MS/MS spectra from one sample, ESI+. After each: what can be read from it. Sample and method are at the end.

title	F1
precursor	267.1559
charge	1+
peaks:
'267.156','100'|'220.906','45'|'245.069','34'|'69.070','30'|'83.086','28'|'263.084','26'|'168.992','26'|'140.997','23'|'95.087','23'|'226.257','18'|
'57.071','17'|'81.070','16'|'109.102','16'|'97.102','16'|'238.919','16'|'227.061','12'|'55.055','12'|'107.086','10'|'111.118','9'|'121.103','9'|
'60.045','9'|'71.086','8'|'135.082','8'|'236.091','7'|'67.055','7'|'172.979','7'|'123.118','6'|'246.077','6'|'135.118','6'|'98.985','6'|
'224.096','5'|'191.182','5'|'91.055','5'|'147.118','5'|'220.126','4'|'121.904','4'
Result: Small ions: 123.118 C9H15+, 111.118 C8H15+, 109.102 C8H13+, 97.102 C7H13+, 95.087 C7H11+, 83.086 C6H11+, 81.070 C6H9+, 71.086 C5H11+, 69.070 C5H9+, 67.055 C5H7+, 60.045 C2H6NO+, 57.071 C4H9+, 55.055 C4H7+. It comes off at 4.9 min.

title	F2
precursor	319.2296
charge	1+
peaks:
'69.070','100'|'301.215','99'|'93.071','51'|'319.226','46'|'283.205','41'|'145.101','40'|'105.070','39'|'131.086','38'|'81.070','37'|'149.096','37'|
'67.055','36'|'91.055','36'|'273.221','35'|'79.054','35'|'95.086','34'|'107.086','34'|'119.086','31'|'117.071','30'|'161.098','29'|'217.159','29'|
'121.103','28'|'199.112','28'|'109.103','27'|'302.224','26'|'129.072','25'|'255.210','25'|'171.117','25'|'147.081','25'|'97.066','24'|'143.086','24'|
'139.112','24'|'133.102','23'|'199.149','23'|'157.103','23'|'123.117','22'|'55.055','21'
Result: Small ions: 123.117 C9H15+, 119.086 C9H11+, 107.086 C8H11+, 105.070 C8H9+, 97.066 C6H9O+, 95.086 C7H11+, 93.071 C7H9+, 91.055 C7H7+, 81.070 C6H9+, 79.054 C6H7+, 69.070 C5H9+, 67.055 C5H7+, 55.055 C4H7+. Possible markers: 91.055 (benzyl or tropylium). It comes off at 4.5 min.

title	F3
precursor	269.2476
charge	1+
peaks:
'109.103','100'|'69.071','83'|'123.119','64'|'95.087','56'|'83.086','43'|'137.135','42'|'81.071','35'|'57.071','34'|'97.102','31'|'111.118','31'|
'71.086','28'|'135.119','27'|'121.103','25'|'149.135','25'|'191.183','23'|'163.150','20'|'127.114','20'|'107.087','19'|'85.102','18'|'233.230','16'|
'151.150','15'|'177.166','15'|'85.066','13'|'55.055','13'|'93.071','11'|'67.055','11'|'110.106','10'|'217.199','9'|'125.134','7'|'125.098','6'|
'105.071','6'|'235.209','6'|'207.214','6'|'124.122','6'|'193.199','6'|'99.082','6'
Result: Ion formula C17H33O2+; adduct and structure open. A better scan would help confirm this. It comes off at 5.4 min.

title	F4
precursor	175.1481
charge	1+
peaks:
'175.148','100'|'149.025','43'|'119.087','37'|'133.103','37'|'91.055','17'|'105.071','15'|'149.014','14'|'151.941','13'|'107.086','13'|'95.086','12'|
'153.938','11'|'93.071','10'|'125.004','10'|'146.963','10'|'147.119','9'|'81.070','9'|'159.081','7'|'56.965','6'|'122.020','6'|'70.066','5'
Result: Neutral losses: C5H8 to 107.086. Small ions: 107.086 C8H11+, 105.071 C8H9+, 95.086 C7H11+, 93.071 C7H9+, 91.055 C7H7+, 81.070 C6H9+. Possible markers: 91.055 (benzyl or tropylium). It comes off at 4.2 min.

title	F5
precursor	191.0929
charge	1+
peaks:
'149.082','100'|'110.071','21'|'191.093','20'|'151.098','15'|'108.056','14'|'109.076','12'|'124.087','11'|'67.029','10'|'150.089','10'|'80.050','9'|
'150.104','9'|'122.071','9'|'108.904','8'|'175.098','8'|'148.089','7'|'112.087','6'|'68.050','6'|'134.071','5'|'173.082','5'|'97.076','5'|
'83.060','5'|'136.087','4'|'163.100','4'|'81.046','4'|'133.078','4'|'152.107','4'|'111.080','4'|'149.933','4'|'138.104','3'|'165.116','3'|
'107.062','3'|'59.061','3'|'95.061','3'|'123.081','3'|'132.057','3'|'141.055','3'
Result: Likely formula C9H10N4O ([M+H]+, ion C9H11N4O+). It comes off at 6.0 min.
Fragment ions: 67.029 C3H3N2+ (C6H8N2O lost); 68.050 C4H6N+ (C5H5N3O lost); 80.050 C5H6N+ (C4H5N3O lost); 81.046 C4H5N2+ (C5H6N2O lost); 83.060 C4H7N2+ (C5H4N2O lost); 97.076 C5H9N2+ (C4H2N2O lost); 108.056 C5H6N3+ (C4H5NO lost); 109.076 C6H9N2+ (C3H2N2O lost); 110.071 C5H8N3+ (C4H3NO lost); 122.071 C6H8N3+ (C3H3NO lost); 124.087 C6H10N3+ (C3HNO lost); 134.071 C7H8N3+ (C2H3NO lost); 136.087 C7H10N3+ (C2HNO lost); 149.082 C7H9N4+ (C2H2O lost); 173.082 C9H9N4+ (H2O lost); 191.093 C9H11N4O+ precursor

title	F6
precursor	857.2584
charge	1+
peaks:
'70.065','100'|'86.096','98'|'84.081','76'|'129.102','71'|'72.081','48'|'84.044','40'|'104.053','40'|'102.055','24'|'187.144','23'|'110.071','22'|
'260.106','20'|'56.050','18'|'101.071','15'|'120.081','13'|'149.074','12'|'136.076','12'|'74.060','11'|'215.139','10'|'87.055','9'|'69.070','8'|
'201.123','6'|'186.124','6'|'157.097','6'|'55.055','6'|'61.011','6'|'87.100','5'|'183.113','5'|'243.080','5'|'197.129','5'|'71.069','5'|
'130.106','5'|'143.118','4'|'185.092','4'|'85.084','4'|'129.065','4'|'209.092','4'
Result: Small ions: 120.081 C8H10N+, 102.055 C4H8NO2+, 101.071 C4H9N2O+, 87.055 C3H7N2O+, 86.096 C5H12N+, 84.081 C5H10N+, 84.044 C4H6NO+, 74.060 C3H8NO+, 72.081 C4H10N+, 70.065 C4H8N+, 69.070 C5H9+, 56.050 C3H6N+, 55.055 C4H7+. Possible markers: 86.096 (leucine or isoleucine immonium), 84.081 (lysine or pipecolate immonium), 84.044 (glutamate or glutamine fragment). It comes off at 3.2 min.

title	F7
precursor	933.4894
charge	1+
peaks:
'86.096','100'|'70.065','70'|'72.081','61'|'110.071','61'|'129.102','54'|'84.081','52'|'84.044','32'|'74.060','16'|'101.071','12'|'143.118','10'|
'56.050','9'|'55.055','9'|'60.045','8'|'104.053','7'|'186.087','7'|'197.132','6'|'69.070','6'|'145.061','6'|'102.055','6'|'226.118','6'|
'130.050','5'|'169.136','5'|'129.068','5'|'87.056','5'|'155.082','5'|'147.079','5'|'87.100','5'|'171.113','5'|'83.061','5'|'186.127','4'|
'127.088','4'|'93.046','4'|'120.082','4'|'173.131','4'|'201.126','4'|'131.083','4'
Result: Small ions: 130.050 C5H8NO3+, 102.055 C4H8NO2+, 101.071 C4H9N2O+, 87.056 C3H7N2O+, 86.096 C5H12N+, 84.081 C5H10N+, 84.044 C4H6NO+, 74.060 C3H8NO+, 72.081 C4H10N+, 70.065 C4H8N+, 69.070 C5H9+, 60.045 C2H6NO+, 56.050 C3H6N+, 55.055 C4H7+. Possible markers: 86.096 (leucine or isoleucine immonium), 84.081 (lysine or pipecolate immonium), 84.044 (glutamate or glutamine fragment). It comes off at 3.0 min.

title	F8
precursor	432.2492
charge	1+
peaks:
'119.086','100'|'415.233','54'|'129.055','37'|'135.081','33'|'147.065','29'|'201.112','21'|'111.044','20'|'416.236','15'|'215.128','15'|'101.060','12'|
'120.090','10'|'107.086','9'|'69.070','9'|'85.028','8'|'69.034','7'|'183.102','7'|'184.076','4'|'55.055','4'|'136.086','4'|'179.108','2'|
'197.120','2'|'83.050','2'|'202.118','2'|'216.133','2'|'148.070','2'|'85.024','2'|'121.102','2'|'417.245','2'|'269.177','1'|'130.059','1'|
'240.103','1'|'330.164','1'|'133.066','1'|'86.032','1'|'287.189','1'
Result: Small ions: 119.086 C9H11+, 107.086 C8H11+, 85.028 C4H5O2+, 69.070 C5H9+. It comes off at 5.1 min.

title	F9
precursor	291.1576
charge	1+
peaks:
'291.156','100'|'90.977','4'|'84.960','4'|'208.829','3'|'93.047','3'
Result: Best ion formula, uncertain: C15H24NaO4+. This ion alone may not settle the call. It comes off at 3.1 min.

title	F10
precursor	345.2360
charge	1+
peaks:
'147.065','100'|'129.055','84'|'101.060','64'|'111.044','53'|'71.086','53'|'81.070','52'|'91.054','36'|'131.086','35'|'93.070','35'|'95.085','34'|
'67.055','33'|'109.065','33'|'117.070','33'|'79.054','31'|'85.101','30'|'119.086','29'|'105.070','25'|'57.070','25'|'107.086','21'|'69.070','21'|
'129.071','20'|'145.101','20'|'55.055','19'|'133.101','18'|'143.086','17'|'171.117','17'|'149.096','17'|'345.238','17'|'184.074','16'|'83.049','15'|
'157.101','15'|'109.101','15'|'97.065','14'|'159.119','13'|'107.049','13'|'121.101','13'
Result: Small ions: 171.117 C13H15+, 157.101 C12H13+, 145.101 C11H13+, 143.086 C11H11+, 133.101 C10H13+, 131.086 C10H11+, 121.101 C9H13+, 119.086 C9H11+, 117.070 C9H9+, 109.101 C8H13+, 107.086 C8H11+, 105.070 C8H9+, 95.085 C7H11+, 93.070 C7H9+, 91.054 C7H7+, 85.101 C6H13+, 81.070 C6H9+, 79.054 C6H7+, 71.086 C5H11+, 69.070 C5H9+, 67.055 C5H7+, 57.070 C4H9+, 55.055 C4H7+. Possible markers: 91.054 (benzyl or tropylium). Formula candidates: C17H33N2O5+ (100% of fragment height). It comes off at 5.4 min.

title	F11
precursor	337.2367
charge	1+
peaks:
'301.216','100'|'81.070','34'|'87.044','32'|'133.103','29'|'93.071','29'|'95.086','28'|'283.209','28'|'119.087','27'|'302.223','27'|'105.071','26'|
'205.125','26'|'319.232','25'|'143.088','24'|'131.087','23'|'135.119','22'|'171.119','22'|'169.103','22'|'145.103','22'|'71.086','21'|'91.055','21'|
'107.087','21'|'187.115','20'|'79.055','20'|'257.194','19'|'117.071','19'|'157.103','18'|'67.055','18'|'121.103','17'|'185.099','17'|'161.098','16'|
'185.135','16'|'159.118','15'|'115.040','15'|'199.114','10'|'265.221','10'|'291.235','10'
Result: Ion formula C20H33O4+; adduct and structure open. A better scan would help confirm this. It comes off at 4.2 min.

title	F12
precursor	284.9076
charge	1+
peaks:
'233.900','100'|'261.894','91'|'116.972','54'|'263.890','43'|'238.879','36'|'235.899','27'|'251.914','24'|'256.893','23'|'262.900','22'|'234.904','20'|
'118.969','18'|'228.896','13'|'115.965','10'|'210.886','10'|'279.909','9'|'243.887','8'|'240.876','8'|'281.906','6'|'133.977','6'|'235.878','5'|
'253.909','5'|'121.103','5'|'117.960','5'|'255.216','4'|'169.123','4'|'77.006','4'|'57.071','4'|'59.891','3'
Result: Reads as inorganic or metal-containing ion. It comes off at 6.2 min.

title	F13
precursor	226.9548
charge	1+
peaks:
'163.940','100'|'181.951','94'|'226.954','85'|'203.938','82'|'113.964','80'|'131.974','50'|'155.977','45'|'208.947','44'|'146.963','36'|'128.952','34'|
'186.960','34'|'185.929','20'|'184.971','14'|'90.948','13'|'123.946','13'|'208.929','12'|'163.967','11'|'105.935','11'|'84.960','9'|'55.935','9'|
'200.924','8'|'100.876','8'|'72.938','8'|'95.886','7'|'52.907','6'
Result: Reads as inorganic or metal-containing ion. It comes off at 8.4 min.

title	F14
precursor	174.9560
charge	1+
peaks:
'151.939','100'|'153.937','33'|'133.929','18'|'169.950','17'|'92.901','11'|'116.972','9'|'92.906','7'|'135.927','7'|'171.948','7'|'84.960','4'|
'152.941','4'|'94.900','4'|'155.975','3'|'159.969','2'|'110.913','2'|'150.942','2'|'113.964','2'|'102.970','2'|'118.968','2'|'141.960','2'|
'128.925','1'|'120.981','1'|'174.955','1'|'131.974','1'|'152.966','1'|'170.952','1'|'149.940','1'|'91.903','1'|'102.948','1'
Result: Reads as inorganic or metal-containing ion. It comes off at 7.8 min.

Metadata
Organism: Mus musculus
MS platform: Q-Exactive
Preparation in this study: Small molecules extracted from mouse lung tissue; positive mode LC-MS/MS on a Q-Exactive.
Method: positive mode LC-MS/MS, Q-Exactive
Setting: On counter
Treatment: air control
Medium: high-fat diet
Time: 4 weeks
Genotype: LDLR knockout
Material: lung tissue
Latitude and longitude as deposited: 32.84 N, 117.26 W
Data set: Mouse Lung Tissue Extract
Accession: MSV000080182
